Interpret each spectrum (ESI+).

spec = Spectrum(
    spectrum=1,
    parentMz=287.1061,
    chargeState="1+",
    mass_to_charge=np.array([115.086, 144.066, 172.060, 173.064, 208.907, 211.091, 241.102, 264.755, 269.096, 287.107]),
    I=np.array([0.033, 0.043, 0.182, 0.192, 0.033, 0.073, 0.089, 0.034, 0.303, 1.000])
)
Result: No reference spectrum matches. Formula: undetermined. Mass differences fit H2O to 269.096. Fragments with one fitting formula: 144.066 C6H10NO3+. Observed at 2.3 min.

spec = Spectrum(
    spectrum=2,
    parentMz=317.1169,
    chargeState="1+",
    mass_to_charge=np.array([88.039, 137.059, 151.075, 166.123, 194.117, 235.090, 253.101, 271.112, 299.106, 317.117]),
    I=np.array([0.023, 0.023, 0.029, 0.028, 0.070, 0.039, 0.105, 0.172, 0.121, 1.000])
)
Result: Best ion formula, uncertain: C13H21N2O5S+. Estimated probability 0.78. Observed at 2.4 min.
Fragment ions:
m/z 88.039 C3H6NO2+
m/z 137.059 C8H9O2+
m/z 151.075 C9H11O2+
m/z 166.123 C10H16NO+
m/z 194.117 C11H16NO2+
m/z 235.090 C12H15N2OS+ (CH6O4 lost)
m/z 253.101 C12H17N2O2S+ (CH2O2 + H2O lost)
m/z 271.112 C12H19N2O3S+ (CH2O2 lost)
m/z 299.106 C13H19N2O4S+ (H2O lost)
m/z 317.117 C13H21N2O5S+ precursor

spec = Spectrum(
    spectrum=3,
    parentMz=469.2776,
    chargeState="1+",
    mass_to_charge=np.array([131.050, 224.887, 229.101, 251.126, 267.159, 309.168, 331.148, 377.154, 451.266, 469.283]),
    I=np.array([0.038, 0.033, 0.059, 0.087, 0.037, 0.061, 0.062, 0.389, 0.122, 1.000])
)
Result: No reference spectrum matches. Formula: undetermined. Mass differences fit H2O to 451.266. Observed at 3.0 min.

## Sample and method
Sample origin: Homo sapiens
MS platform: Q Exactive
Preparation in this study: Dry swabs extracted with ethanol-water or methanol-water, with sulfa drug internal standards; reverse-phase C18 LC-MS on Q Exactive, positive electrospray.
Clinical group: Staphylococcus aureus device infection
Method: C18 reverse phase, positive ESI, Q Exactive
Treatment: bacteriophage therapy with antibiotics
Time: day 32
Material: skin swab
Extract: ethanol-water (1:1)
Data set: Bacteriophage
Keywords: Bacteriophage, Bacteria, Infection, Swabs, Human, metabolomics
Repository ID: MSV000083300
